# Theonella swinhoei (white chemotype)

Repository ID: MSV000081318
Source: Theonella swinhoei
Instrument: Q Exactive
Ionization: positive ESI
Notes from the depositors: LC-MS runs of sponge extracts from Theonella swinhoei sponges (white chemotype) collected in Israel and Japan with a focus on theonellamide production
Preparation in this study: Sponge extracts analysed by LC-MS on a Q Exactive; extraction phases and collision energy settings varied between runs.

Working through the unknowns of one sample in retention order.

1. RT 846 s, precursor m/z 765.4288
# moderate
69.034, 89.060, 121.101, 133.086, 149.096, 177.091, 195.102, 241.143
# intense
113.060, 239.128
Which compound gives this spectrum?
Fragments with one fitting formula: 133.086 C6H13O3+, 121.101 C9H13+, 113.060 C6H9O2+, 89.060 C4H9O2+, 69.034 C4H5O+. Often a marker: 89.060 (polyethylene glycol unit); isomers are possible.

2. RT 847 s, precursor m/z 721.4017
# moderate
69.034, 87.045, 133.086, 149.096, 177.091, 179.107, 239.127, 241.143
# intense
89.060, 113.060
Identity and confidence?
Fragments with one fitting formula: 113.060 C6H9O2+, 89.060 C4H9O2+, 87.045 C4H7O2+, 69.034 C4H5O+. Often a marker: 89.060 (polyethylene glycol unit); isomers are possible.

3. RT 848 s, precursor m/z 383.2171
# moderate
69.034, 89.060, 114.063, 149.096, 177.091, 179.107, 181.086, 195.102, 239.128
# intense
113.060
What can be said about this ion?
Fragments with one fitting formula: 113.060 C6H9O2+, 89.060 C4H9O2+, 69.034 C4H5O+. Often a marker: 89.060 (polyethylene glycol unit); isomers are possible.

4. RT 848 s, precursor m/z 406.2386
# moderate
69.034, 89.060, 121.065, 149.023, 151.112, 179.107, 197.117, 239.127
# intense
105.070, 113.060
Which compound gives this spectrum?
Fragments with one fitting formula: 121.065 C8H9O+, 113.060 C6H9O2+, 105.070 C8H9+, 89.060 C4H9O2+, 69.034 C4H5O+. Often a marker: 89.060 (polyethylene glycol unit); isomers are possible.

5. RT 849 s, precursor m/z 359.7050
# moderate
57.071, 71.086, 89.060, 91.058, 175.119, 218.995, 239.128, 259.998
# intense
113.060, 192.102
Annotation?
Fragments with one fitting formula: 113.060 C6H9O2+, 89.060 C4H9O2+, 71.086 C5H11+. Often a marker: 89.060 (polyethylene glycol unit); isomers are possible.

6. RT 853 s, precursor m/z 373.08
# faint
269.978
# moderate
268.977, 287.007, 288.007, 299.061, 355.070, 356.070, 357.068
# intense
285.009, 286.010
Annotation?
Likely siloxane background ion.

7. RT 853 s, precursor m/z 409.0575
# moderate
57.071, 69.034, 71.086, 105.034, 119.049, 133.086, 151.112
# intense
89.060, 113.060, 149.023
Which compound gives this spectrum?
Fragments with one fitting formula: 133.086 C6H13O3+, 113.060 C6H9O2+, 89.060 C4H9O2+, 71.086 C5H11+, 69.034 C4H5O+. Often a marker: 89.060 (polyethylene glycol unit); isomers are possible.

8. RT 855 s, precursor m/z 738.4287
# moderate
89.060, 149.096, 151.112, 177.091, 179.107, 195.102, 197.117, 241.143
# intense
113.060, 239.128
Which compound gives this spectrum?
Fragments with one fitting formula: 113.060 C6H9O2+, 89.060 C4H9O2+. Often a marker: 89.060 (polyethylene glycol unit); isomers are possible.

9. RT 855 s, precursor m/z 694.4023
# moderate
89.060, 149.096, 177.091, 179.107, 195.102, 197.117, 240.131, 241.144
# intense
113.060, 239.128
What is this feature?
Fragments with one fitting formula: 113.060 C6H9O2+, 89.060 C4H9O2+.

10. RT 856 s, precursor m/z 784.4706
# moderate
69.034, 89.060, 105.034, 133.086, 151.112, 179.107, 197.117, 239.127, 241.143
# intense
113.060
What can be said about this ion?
Fragments with one fitting formula: 113.060 C6H9O2+, 89.060 C4H9O2+, 69.034 C4H5O+. Often a marker: 89.060 (polyethylene glycol unit); isomers are possible.

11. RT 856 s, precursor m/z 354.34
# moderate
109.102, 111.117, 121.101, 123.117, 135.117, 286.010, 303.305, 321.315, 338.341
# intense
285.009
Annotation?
Fragments with one fitting formula: 135.117 C10H15+, 123.117 C9H15+, 121.101 C9H13+, 111.117 C8H15+, 109.102 C8H13+.

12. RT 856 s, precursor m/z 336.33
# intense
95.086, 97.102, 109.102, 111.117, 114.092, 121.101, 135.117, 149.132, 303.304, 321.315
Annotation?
Fragments with one fitting formula: 135.117 C10H15+, 121.101 C9H13+, 114.092 C6H12NO+, 111.117 C8H15+, 109.102 C8H13+, 97.102 C7H13+, 95.086 C7H11+.

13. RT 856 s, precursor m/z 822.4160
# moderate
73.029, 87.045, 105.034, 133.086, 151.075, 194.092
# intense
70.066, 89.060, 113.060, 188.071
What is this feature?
Fragments with one fitting formula: 113.060 C6H9O2+, 89.060 C4H9O2+, 87.045 C4H7O2+, 73.029 C3H5O2+, 70.066 C4H8N+. Often a marker: 89.060 (polyethylene glycol unit), 70.066 (proline immonium); isomers are possible.

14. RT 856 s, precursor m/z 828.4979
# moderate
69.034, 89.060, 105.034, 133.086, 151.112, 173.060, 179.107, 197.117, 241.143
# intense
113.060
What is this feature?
Fragments with one fitting formula: 133.086 C6H13O3+, 113.060 C6H9O2+, 89.060 C4H9O2+, 69.034 C4H5O+. Often a marker: 89.060 (polyethylene glycol unit); isomers are possible.

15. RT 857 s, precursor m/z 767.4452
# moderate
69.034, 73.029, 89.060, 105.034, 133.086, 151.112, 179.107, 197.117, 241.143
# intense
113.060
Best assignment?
Fragments with one fitting formula: 113.060 C6H9O2+, 89.060 C4H9O2+, 73.029 C3H5O2+, 69.034 C4H5O+. Often a marker: 89.060 (polyethylene glycol unit); isomers are possible.

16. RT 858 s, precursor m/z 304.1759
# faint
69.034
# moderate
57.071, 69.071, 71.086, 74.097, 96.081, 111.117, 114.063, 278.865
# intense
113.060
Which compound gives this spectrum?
Fragments with one fitting formula: 113.060 C6H9O2+, 111.117 C8H15+, 96.081 C6H10N+, 74.097 C4H12N+, 71.086 C5H11+, 69.071 C5H9+, 57.071 C4H9+.

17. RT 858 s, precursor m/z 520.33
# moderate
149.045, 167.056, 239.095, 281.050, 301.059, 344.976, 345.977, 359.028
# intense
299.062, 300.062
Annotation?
Likely siloxane background ion.

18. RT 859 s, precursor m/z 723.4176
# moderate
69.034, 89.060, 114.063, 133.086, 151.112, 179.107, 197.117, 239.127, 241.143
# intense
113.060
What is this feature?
Fragments with one fitting formula: 113.060 C6H9O2+, 89.060 C4H9O2+, 69.034 C4H5O+. Often a marker: 89.060 (polyethylene glycol unit); isomers are possible.

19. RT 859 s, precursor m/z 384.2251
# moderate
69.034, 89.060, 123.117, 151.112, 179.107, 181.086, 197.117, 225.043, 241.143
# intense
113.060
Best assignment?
Fragments with one fitting formula: 123.117 C9H15+, 113.060 C6H9O2+, 89.060 C4H9O2+, 69.034 C4H5O+.

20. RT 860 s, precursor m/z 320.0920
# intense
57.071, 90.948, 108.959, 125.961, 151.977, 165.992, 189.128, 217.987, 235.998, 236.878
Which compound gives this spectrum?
Reads as iron adduct ion (FeC13H23NO3Na+).

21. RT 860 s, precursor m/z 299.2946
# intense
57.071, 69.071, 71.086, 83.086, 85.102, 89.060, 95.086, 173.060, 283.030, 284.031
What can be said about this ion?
Fragments with one fitting formula: 95.086 C7H11+, 89.060 C4H9O2+, 85.102 C6H13+, 83.086 C6H11+, 71.086 C5H11+, 69.071 C5H9+. Often a marker: 89.060 (polyethylene glycol unit); isomers are possible.

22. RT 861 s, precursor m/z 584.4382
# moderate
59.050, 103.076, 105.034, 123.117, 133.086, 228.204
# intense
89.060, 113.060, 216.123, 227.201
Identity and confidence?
Fragments with one fitting formula: 133.086 C6H13O3+, 123.117 C9H15+, 113.060 C6H9O2+, 103.076 C5H11O2+, 89.060 C4H9O2+, 59.050 C3H7O+. Often a marker: 133.086 (polyethylene glycol unit), 89.060 (polyethylene glycol unit); isomers are possible.

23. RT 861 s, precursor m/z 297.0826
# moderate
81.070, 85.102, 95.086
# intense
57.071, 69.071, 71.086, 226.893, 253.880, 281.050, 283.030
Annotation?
Fragments with one fitting formula: 95.086 C7H11+, 85.102 C6H13+, 81.070 C6H9+, 71.086 C5H11+, 69.071 C5H9+, 57.071 C4H9+.

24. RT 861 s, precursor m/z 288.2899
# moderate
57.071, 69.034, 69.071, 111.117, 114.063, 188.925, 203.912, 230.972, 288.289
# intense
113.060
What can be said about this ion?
Fragments with one fitting formula: 69.071 C5H9+, 69.034 C4H5O+, 57.071 C4H9+.

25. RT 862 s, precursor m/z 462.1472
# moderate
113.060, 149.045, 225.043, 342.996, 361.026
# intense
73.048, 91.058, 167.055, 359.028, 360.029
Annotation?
Likely siloxane background ion.

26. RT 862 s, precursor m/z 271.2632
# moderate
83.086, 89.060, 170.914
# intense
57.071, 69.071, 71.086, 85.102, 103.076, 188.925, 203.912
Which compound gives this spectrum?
Fragments with one fitting formula: 103.076 C5H11O2+, 89.060 C4H9O2+, 85.102 C6H13+, 83.086 C6H11+, 71.086 C5H11+, 69.071 C5H9+, 57.071 C4H9+. Often a marker: 89.060 (polyethylene glycol unit); isomers are possible.

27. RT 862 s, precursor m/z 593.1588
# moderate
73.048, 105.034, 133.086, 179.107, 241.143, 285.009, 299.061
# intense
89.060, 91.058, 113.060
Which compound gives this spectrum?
Fragments with one fitting formula: 113.060 C6H9O2+, 89.060 C4H9O2+. Often a marker: 89.060 (polyethylene glycol unit); isomers are possible.

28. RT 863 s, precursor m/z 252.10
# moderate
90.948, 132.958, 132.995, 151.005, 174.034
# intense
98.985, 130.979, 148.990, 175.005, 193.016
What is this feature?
Reads as iron adduct ion (FeC7H22N3O3+).

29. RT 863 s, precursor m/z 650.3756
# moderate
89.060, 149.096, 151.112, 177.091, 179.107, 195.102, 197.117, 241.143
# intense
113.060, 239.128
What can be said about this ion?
Fragments with one fitting formula: 113.060 C6H9O2+, 89.060 C4H9O2+.

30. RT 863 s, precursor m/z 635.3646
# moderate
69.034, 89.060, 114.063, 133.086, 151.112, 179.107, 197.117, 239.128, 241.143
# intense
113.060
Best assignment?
Fragments with one fitting formula: 113.060 C6H9O2+, 89.060 C4H9O2+, 69.034 C4H5O+. Often a marker: 89.060 (polyethylene glycol unit); isomers are possible.

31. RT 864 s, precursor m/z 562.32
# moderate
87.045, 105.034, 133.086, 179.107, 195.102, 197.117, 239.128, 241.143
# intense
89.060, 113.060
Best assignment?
Fragments with one fitting formula: 113.060 C6H9O2+, 89.060 C4H9O2+, 87.045 C4H7O2+. Often a marker: 89.060 (polyethylene glycol unit); isomers are possible.

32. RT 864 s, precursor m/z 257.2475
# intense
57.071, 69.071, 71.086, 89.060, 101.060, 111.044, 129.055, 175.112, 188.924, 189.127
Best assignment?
Fragments with one fitting formula: 101.060 C5H9O2+, 89.060 C4H9O2+, 71.086 C5H11+, 69.071 C5H9+, 57.071 C4H9+. Often a marker: 89.060 (polyethylene glycol unit); isomers are possible.

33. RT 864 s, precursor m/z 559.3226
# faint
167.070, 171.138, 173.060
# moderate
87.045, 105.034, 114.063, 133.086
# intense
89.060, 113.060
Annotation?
Fragments with one fitting formula: 113.060 C6H9O2+, 89.060 C4H9O2+, 87.045 C4H7O2+. Often a marker: 89.060 (polyethylene glycol unit); isomers are possible.

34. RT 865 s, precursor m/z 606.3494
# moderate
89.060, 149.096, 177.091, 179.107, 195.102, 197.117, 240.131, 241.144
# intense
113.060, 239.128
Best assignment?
Fragments with one fitting formula: 113.060 C6H9O2+, 89.060 C4H9O2+. Often a marker: 89.060 (polyethylene glycol unit); isomers are possible.
